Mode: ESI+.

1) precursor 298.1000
main peaks [above 25% of base peak]: 136.0617 [C5H6N5+ (C6H10O3S lost)]. other peaks [below 25%]: 97.0235 102.0969 119.0388 124.0723 128.1053 137.0599 [C8H9O2+ (C3H7N5OS lost)] 151.1175 164.0891 197.1305 198.1432 199.0746 263.0868 268.1158 271.0881 [C10H15N4O3S+ (HCN lost)] 281.0895 284.0888 289.1098.
ID: Tentatively 5'-methylthioadenosine, CSCC1OC(n2cnc3c(N)ncnc32)C(O)C1O (C11H15N5O3S, [M+H]+). Confidence 0.69. Retention 0.7 min.
Structure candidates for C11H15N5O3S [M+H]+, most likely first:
5'-methylthioadenosine, CSCC1OC(n2cnc3c(N)ncnc32)C(O)C1O: 0.69
other: 0.31

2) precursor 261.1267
main peaks [above 25% of base peak]: 107.0485 [C7H7O+ (C7H10N2O2 lost)] 136.0756 [C8H10NO+ (C6H7NO2 lost)]. other peaks [below 25%]: 91.0512 [C2H7N2O2+ (C12H10O lost)] 96.0434 98.0582 108.0532 109.0551 113.0684 114.0576 119.0494 [C8H7O+ (C6H10N2O2 lost)] 120.0825 [C8H10N+ (C6H7NO3 lost)] 121.0668 122.0545 137.0766 147.0421 151.0748 153.0686 [C12H9+ (C2H8N2O3 lost)] 154.0734 155.0816 [C7H11N2O2+ (C7H6O lost)] 164.0663 165.0887 170.0687 188.1081 [C12H14NO+ (C2H3NO2 lost)] 233.1290 [C13H17N2O2+ (CO lost)] 261.1231 [precursor].
ID: [M+H]+ of C14H16N2O3; probably cyclo(tyrosyl-prolyl), O=C1NC(Cc2ccc(O)cc2)C(=O)N2CCCC12 or a near isomer. Class: Carboxylic acids and derivatives. Confidence 0.90. Retention 1.4 min.
Structure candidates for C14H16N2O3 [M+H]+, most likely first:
cyclo(tyrosyl-prolyl), O=C1NC(Cc2ccc(O)cc2)C(=O)N2CCCC12: 0.90
other: 0.10

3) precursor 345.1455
main peaks [above 25% of base peak]: 169.0782 [C11H9N2+ (C7H12O5 lost)] 313.1180 [C17H17N2O4+ (CH4O lost)] 345.1453 [precursor]. other peaks [below 25%]: 119.0521 134.0611 135.0877 136.0695 160.0724 163.0664 170.0768 183.1144 211.1478 [C16H19+ (C2H2N2O5 lost)] 212.1531 225.1093 229.0996 239.1105 243.0747 270.0891 280.1076 283.1102 299.1206 314.1198 315.1258 317.1161 327.1355 [C18H19N2O4+ (H2O lost)].
ID: Ion C18H21N2O5+, likely [M+H]+ of C18H20N2O5; structure open. This scan alone may not settle the call. Confidence 0.82. Retention 1.9 min.

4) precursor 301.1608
main peaks [above 25% of base peak]: 163.0735. other peaks [below 25%]: 107.0799 109.0466 125.0602 130.0630 136.0620 144.0888 151.0693 159.0484 164.0713 165.0910 177.0943 185.0698 195.0995 [C7H11N6O+ (C4H10O3 lost)] 200.0574 201.0868 208.0903 209.1104 211.0902 215.0974 217.0407 225.0955 229.1193 235.0919 [C9H11N6O2+ (C2H10O2 lost)] 236.1165 [C10H14N5O2+ (CH7NO2 lost)] 239.0766 241.1132 243.1016 253.0701 254.0822 258.1116 264.1001 271.1504 282.1299 283.1133 284.1345 [C11H18N5O4+ (NH3 lost)].
ID: Ion formula probably C11H21N6O4+. This scan alone may not settle the call. Confidence 0.62. Retention 2.3 min.
Structure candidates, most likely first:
COCNc1nc(N(CO)COC)nc(N(CO)COC)n1 as [M+H-H2O]+: 0.10
COCNc1nc(NC(C)=O)nc(N(COC)COC)n1 as [M+H]+: 0.04
COCN(CO)c1nc(NCO)nc(N(COC)COC)n1 as [M+H-H2O]+: 0.03
other: 0.83

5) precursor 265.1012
main peaks [above 25% of base peak]: 206.0830 207.0904 [C14H11N2+ (C2H2O2 lost)] 219.0906 [C15H11N2+ (CH2O2 lost)] 247.0885 [C16H11N2O+ (H2O lost)] 265.0993 [precursor]. other peaks [below 25%]: 120.0757 130.0667 136.0614 142.1216 143.0706 144.0781 146.0849 159.0766 167.0556 173.0675 185.0707 [C11H9N2O+ (C5H4O lost)] 188.0751 205.0783 208.1027 209.1138 218.0767 220.0941 221.0960 222.0955 223.0732 235.0826 236.0772 246.1054 248.0901 249.1095 263.1211.
ID: [M+H]+ of C16H12N2O2, probably Perlolyrine, OCc1ccc(-c2nccc3c2[nH]c2ccccc23)o1. Confidence 0.72. Retention 2.4 min.
Structure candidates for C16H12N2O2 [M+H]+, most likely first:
Perlolyrine, OCc1ccc(-c2nccc3c2[nH]c2ccccc23)o1: 0.72
other: 0.28

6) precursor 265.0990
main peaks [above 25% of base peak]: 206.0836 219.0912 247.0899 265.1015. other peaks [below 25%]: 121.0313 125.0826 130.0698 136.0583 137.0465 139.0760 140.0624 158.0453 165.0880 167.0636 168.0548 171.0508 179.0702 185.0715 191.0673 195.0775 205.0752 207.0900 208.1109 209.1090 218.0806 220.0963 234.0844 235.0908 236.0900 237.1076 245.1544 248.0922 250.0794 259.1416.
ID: Mass differences fit CH2O2 to 219.0912, C2H4O2 to 205.0752. Formula candidates: C13H14FN2O3+, score 0.13. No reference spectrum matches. Retention 2.5 min.

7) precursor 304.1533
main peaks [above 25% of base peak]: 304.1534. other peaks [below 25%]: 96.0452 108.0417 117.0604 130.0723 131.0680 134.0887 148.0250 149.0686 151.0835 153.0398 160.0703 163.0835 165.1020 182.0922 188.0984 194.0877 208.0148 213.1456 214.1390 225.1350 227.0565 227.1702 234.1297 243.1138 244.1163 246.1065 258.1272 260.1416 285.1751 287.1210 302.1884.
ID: Composition C15H23NNaO4+; not identified further. Another ion of the same compound would help confirm this. Retention 2.7 min.

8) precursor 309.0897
main peaks [above 25% of base peak]: 263.0839 [C16H11N2O2+ (CH2O2 lost)]. other peaks [below 25%]: 180.0832 205.0779 [C14H9N2+ (C3H4O4 lost)] 206.0844 207.0902 217.0751 221.0703 234.0823 235.0866 [C15H11N2O+ (C2H2O3 lost)] 264.0872 281.0933 [C16H13N2O3+ (CO lost)] 309.0905 [precursor].
ID: [M+H]+ of C17H12N2O4, probably Flazin, O=C(O)c1cc2c([nH]c3ccccc32)c(-c2ccc(CO)o2)n1. Class: Harmala alkaloids. Confidence 0.81. Retention 3.0 min.
Structure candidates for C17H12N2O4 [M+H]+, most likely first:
Flazin, O=C(O)c1cc2c([nH]c3ccccc32)c(-c2ccc(CO)o2)n1: 0.81
other: 0.19

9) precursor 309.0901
main peaks [above 25% of base peak]: 263.0838 [C16H11N2O2+ (CH2O2 lost)]. other peaks [below 25%]: 180.0816 205.0780 [C14H9N2+ (C3H4O4 lost)] 206.0842 207.0911 [C14H11N2+ (C3H2O4 lost)] 217.0774 232.0668 234.0812 235.0887 [C15H11N2O+ (C2H2O3 lost)] 264.0864 281.0932 [C16H13N2O3+ (CO lost)] 282.0996 309.0902 [precursor].
ID: [M+H]+ of C17H12N2O4, probably Flazin, O=C(O)c1cc2c([nH]c3ccccc32)c(-c2ccc(CO)o2)n1. Class: Harmala alkaloids. Confidence 0.81. Retention 3.1 min.
Structure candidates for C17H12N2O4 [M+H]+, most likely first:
Flazin, O=C(O)c1cc2c([nH]c3ccccc32)c(-c2ccc(CO)o2)n1: 0.81
other: 0.19

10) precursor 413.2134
main peaks [above 25% of base peak]: 413.2118 [precursor]. other peaks [below 25%]: 121.0312 130.0205 177.0917 [C11H13O2+] 181.0484 207.1145 232.0146 253.0497 253.1237 [C6H17N6O5+ (C9H13NaO lost)] 255.0842 263.0948 [C6H16N4NaO6+ (C9H14N2 lost)] 264.1031 272.0500 275.1258 281.0909 289.1071 293.1432 294.1227 [C12H16N5O4+ (C3H14NNaO2 lost)] 305.1240 319.1470 323.1739 [C15H23N4O4+ (H7N2NaO2 lost)] 336.1125 337.1597 340.1799 341.1260 349.1631 350.1695 351.1844 369.1867 370.1870 381.1912 382.1795 383.1997 [C14H28N6NaO5+ (CH2O lost)] 385.2190 [C14H30N6NaO5+ (CO lost)] 410.3131 411.2453.
ID: Ion formula probably C15H30N6NaO6+. Confidence 0.58. Retention 3.2 min.

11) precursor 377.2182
main peaks [above 25% of base peak]: 163.0722 177.0875 178.0933. other peaks [below 25%]: 136.0580 137.0511 147.0915 [C9H11N2+] 159.0465 164.0593 174.0817 175.0501 [C9H7N2O2+] 175.1473 183.1099 [C4H15N4O4+ (C10H14N2O2 lost)] 185.0815 207.1015 212.1102 221.0309 225.1111 237.0996 239.1369 246.1070 [C9H16N3O5+ (C5H13N3O lost)] 248.1622 [C10H22N3O4+ (C4H7N3O2 lost)] 253.1478 264.0965 [C7H14N5O6+ (C7H15N lost)] 268.1136 276.1039 277.1109 280.1644 283.1486 288.1208 [C11H18N3O6+ (C3H11N3 lost)] 297.1860 [C9H25N6O5+ (C5H4O lost)] 313.1945 318.1500 337.1443 360.1545 375.2081 377.2170 [precursor].
ID: [M+H]+ of C14H28N6O6, probably COCN(CO)c1nc(N(COC)COC)nc(N(COC)COC)n1. Confidence 0.85. Retention 3.3 min.
Structure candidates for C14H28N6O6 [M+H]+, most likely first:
COCN(CO)c1nc(N(COC)COC)nc(N(COC)COC)n1: 0.85
other: 0.15

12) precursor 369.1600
main peaks [above 25% of base peak]: 105.0696 [C8H9+] 236.1067 [C16H14NO+ (*Cc1cccc(CN2Cc3ccccc3C2=O)c1)]. other peaks [below 25%]: 101.0612 [C5H9O2+] 106.0723 111.0357 123.0689 129.0482 130.0681 141.0976 146.0598 [C9H8NO+ (*CN1Cc2ccccc2C1=O)] 167.0678 195.0931 [C13H11N2+ (C11H10O2 lost)] 222.1364 229.0504 232.0324 237.1082 253.1367 [C16H17N2O+ (C8H4O lost)] 257.1548 266.1305 268.1388 269.1480 271.0749 [C19H11O2+ (C5H10N2 lost)] 273.0829 275.1012 286.1457 287.0859 299.1143 303.1185 307.1665 312.0915 323.1664 324.0952 333.1817 335.2150 339.6649 348.2277.
ID: [M+H]+ of C24H20N2O2, probably O=C1c2ccccc2CN1Cc1cccc(CN2Cc3ccccc3C2=O)c1. Confidence 0.70. Retention 4.0 min.
Structure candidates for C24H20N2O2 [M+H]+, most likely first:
O=C1c2ccccc2CN1Cc1cccc(CN2Cc3ccccc3C2=O)c1: 0.70
other: 0.30

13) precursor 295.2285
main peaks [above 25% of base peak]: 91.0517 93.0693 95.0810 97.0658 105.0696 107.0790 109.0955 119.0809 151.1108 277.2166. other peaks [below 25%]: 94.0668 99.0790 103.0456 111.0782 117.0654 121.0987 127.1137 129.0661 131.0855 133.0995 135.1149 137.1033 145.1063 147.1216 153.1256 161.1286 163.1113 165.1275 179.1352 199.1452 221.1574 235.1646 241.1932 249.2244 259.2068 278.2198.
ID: Composition C18H31O3+; not identified further. Much of the strong signal is not assigned to this ion. Retention 5.6 min.

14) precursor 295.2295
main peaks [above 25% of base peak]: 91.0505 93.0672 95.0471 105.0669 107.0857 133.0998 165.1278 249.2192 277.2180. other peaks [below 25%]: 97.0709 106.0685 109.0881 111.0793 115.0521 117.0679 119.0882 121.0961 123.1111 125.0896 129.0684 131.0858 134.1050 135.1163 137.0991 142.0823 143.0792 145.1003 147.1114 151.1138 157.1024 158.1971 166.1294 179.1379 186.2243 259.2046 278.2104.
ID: Composition C18H31O3+; not identified further. Much of the strong signal is not assigned to this ion. Retention 5.6 min.

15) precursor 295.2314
main peaks [above 25% of base peak]: 91.0530 [C7H7+] 95.0475 [C6H7O+] 277.2178 [C18H29O2+ (H2O lost)]. other peaks [below 25%]: 93.0711 [C7H9+] 96.0818 97.0720 105.0660 106.0737 107.0839 [C8H11+ (C10H20O3 lost)] 109.0863 117.0679 119.0831 121.0958 123.0800 [C8H11O+ (C10H20O2 lost)] 124.0867 125.1001 129.0809 131.0965 133.1012 [C10H13+ (C8H18O3 lost)] 134.1022 135.1149 143.0781 146.1006 147.1089 151.1150 161.1273 165.1280 [C11H17O+ (C7H14O2 lost)] 175.1730 231.2140 232.2085 241.2002 249.2229 [C17H29O+ (CH2O2 lost)] 250.2240 259.2033 [C18H27O+ (2 H2O lost)] 278.2213 279.2243.
ID: Ion C18H31O3+, likely [M+H]+ of C18H30O3; structure open. Confidence 0.77. Retention 5.7 min.

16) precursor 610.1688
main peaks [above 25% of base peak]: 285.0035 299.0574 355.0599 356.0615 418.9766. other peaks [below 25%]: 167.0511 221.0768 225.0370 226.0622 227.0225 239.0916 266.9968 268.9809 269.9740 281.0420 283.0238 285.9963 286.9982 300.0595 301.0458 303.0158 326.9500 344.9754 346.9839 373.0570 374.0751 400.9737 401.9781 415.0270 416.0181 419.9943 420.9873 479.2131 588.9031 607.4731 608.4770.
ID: Likely siloxane background ion. This scan alone may not settle the call. Confidence 0.72. Retention 9.5 min.

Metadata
Mass spectrometer: micrOTOF-Q II
Sample metadata: run type: medium control
Project: Marine Actinos including LomC and Lym standards
Repository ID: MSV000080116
